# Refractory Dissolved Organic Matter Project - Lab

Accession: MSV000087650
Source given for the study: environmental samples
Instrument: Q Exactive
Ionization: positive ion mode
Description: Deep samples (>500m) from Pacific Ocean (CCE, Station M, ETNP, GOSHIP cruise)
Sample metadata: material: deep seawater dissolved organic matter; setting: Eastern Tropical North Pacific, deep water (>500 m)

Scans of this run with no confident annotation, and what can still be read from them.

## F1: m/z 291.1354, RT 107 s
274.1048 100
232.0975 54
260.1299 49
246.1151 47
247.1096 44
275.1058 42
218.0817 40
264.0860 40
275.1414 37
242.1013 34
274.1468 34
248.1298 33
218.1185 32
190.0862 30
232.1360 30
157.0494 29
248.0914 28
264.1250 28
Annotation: Mass differences fit HCN to 264.1250, HNCO to 248.1298. Small ions: 157.0494 C7H9O4+. Formula: undetermined. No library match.

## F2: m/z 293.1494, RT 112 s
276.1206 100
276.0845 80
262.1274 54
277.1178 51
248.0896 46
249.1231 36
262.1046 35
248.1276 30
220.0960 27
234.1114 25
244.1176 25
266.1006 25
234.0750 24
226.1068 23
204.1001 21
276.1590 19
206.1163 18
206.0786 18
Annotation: Ion formula probably C15H21N2O4+. A better scan would help confirm this.

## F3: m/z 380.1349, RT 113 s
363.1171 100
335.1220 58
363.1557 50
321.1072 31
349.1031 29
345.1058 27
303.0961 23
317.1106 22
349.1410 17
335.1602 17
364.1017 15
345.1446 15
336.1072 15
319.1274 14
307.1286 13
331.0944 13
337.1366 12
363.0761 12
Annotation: Likely metal adduct ion. Estimated probability 0.60.

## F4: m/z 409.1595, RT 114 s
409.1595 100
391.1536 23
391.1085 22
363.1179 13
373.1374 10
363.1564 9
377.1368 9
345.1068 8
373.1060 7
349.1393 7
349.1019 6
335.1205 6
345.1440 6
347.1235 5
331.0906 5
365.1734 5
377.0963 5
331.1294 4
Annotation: Mass differences fit 2 H2O to 373.1374, C2H6O to 363.1179, CH2O2 + H2O to 345.1440. Formula: undetermined. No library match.

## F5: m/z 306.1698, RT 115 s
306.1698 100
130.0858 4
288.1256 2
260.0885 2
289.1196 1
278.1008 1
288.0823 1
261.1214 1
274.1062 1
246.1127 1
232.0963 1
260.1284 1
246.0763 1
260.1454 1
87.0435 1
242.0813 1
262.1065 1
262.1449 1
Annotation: Ion formula probably C17H24NO4+. A better scan would help confirm this.

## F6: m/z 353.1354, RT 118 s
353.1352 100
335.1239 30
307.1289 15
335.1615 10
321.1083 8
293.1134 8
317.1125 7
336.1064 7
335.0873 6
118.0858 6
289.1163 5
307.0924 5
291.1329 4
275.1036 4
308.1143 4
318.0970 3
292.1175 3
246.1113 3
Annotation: Mass differences fit H2O to 335.1239, CH4O to 321.1083, CH2O2 to 307.1289, C2H4O2 to 293.1134. Small ions: 118.0858 C5H12NO2+. Formula: undetermined. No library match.

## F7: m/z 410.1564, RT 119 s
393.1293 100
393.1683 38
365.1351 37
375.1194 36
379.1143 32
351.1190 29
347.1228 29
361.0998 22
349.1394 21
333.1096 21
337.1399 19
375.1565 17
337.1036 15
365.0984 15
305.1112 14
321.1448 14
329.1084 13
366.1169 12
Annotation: Mass differences fit NH3 to 393.1293, CH5N to 379.1143, H2O + NH3 to 375.1194, CH3NO to 365.1351. Formula: undetermined. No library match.

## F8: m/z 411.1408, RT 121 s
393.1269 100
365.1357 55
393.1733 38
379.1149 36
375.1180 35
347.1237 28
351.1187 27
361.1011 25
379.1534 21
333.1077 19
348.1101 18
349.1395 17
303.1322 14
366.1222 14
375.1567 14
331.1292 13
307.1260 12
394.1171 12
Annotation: Mass differences fit CH4O to 379.1149, 2 H2O to 375.1180, CH2O2 to 365.1357, CH2O2 + H2O to 347.1237. Formula: undetermined. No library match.

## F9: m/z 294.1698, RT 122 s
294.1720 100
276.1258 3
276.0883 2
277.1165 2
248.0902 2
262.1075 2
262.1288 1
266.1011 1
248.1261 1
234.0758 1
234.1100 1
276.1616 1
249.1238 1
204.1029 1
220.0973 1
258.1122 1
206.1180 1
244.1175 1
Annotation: Likely metal adduct ion. A better scan would help confirm this. Estimated probability 0.70.

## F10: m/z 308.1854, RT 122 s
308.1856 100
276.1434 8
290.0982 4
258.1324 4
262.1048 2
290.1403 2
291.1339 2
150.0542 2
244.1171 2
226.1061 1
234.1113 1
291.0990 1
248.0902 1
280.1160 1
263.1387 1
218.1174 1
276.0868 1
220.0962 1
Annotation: Probably not a sample metabolite as such: calcium adduct ion, CaC12H29N4ONa+. Estimated probability 0.60.

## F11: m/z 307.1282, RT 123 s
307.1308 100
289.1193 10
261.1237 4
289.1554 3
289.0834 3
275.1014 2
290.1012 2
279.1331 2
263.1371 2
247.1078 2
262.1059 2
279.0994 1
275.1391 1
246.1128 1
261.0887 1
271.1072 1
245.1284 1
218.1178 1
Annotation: Mass differences fit NH3 to 290.1012, CO to 279.1331, CH4O to 275.1014, CO2 to 263.1371. Formula: undetermined. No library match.

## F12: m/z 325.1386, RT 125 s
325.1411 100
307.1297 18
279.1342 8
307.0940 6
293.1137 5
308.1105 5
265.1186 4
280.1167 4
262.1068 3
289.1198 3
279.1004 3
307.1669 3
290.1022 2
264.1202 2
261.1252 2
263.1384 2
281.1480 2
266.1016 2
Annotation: Mass differences fit NH3 to 308.1105, CO2 to 281.1480, CH3NO to 280.1167. Formula: undetermined. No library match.

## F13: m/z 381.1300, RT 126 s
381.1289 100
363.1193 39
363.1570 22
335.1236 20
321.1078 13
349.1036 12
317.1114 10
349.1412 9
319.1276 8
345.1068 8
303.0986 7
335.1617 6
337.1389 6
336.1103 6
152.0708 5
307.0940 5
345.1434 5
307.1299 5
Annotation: Likely metal adduct ion. Estimated probability 0.64.

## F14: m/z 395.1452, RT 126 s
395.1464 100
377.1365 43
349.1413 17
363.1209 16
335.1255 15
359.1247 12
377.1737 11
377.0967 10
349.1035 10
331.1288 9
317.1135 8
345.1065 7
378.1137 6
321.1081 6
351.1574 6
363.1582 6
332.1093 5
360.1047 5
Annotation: Likely metal adduct ion. Estimated probability 0.67.

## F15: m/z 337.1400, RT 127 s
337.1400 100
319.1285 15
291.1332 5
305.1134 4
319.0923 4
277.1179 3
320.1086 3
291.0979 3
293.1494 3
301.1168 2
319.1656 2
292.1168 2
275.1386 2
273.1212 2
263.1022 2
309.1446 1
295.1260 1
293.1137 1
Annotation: Ion formula probably C16H21N2O6+. Estimated probability 0.85.
Annotated peaks: 263.1022 = C13H15N2O4+ (C3H6O2 lost) | 275.1386 = C15H19N2O3+ (CH2O3 lost) | 277.1179 = C14H17N2O4+ (C2H4O2 lost) | 291.1332 = C15H19N2O4+ (CH2O2 lost) | 292.1168 = C15H18NO5+ (CH3NO lost) | 293.1494 = C15H21N2O4+ (CO2 lost) | 301.1168 = C16H17N2O4+ (2 H2O lost) | 319.1285 = C16H19N2O5+ (H2O lost) | 337.1400 = C16H21N2O6+ (precursor)

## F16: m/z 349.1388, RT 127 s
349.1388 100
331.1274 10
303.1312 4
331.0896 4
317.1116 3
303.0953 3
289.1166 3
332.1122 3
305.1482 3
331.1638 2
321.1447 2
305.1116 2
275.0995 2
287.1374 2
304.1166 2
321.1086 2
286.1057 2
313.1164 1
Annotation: Ion formula probably C17H21N2O6+. This spectrum alone may not be enough to confirm it. Estimated probability 0.72.
Annotated peaks: 286.1057 = C16H16NO4+ (CH5NO2 lost) | 287.1374 = C16H19N2O3+ (CH2O3 lost) | 289.1166 = C15H17N2O4+ (C2H4O2 lost) | 304.1166 = C16H18NO5+ (CH3NO lost) | 305.1116 = C15H17N2O5+ (C2H4O lost) | 305.1482 = C16H21N2O4+ (CO2 lost) | 313.1164 = C17H17N2O4+ (2 H2O lost) | 317.1116 = C16H17N2O5+ (CH4O lost) | 331.1274 = C17H19N2O5+ (H2O lost) | 332.1122 = C17H18NO6+ (NH3 lost) | 349.1388 = C17H21N2O6+ (precursor)

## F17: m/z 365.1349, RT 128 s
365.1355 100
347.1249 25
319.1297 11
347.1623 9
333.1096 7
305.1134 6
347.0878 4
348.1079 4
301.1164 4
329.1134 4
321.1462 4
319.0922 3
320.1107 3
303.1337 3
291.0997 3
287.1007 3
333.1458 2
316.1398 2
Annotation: Ion formula probably C20H22NaO5+. Possibly formed in the source. Estimated probability 0.64.
Annotated peaks: 291.0997 = C19H15O3+ (CH7NaO2 lost) | 303.1337 = C19H20NaO2+ (CH2O3 lost) | 305.1134 = C18H18NaO3+ (C2H4O2 lost) | 319.0922 = C18H16NaO4+ (C2H6O lost) | 319.1297 = C19H20NaO3+ (CH2O2 lost) | 347.1249 = C20H20NaO4+ (H2O lost) | 365.1355 = C20H22NaO5+ (precursor)

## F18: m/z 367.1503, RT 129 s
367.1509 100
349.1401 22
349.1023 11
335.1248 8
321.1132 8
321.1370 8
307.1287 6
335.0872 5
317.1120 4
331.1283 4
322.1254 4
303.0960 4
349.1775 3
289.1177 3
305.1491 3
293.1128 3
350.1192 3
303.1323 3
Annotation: Mass differences fit H2O to 349.1401, 2 H2O to 331.1283, C2H4O2 to 307.1287. Formula: undetermined. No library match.

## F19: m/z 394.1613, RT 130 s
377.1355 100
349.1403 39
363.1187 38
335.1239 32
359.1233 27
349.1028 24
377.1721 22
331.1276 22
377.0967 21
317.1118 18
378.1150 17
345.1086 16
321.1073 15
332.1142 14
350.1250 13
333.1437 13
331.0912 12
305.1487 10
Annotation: Mass differences fit CH5N to 363.1187, H2O + NH3 to 359.1233, CH3NO to 349.1403, C2H7N to 349.1028. Formula: undetermined. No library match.

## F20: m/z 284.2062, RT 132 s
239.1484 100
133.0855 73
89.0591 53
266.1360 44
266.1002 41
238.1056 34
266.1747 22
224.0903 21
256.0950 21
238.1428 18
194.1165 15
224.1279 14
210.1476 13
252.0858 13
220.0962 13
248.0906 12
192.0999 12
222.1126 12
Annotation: Composition C12H30NO6+; not identified further. A better scan would help confirm this.

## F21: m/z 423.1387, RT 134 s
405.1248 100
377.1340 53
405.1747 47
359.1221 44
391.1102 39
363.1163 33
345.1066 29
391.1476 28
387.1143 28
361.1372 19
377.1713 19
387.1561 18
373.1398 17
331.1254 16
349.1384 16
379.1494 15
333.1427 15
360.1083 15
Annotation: Mass differences fit C2H4O2 to 363.1163, CH2O2 + H2O to 359.1221, C2H2O3 to 349.1384. Formula: undetermined. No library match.

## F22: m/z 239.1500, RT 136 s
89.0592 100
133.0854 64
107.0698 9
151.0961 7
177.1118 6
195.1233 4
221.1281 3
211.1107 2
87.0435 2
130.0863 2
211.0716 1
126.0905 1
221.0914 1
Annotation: Small ions: 151.0961 C6H15O4+, 133.0854 C6H13O3+, 107.0698 C4H11O3+, 89.0592 C4H9O2+. Possible markers: 133.0854 (polyethylene glycol unit), 89.0592 (polyethylene glycol unit). Formula: undetermined. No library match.

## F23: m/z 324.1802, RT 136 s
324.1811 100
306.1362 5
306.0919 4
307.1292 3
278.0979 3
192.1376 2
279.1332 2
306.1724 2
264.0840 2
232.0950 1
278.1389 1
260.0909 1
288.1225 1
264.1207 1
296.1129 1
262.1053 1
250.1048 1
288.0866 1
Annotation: Ion formula probably C17H26NO5+. This spectrum alone may not be enough to confirm it.

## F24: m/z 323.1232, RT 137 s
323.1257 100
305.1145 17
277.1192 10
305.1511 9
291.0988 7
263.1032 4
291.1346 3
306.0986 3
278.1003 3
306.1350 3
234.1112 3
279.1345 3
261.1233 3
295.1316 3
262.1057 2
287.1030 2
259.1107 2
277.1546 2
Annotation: Mass differences fit CH3NO to 278.1003. Formula: undetermined. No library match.

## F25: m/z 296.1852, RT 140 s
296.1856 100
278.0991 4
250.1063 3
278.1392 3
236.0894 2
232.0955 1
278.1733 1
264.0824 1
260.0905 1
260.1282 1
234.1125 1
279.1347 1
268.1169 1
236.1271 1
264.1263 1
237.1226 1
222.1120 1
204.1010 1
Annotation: Ion formula probably C16H26NO4+. This ion alone may not settle the call.
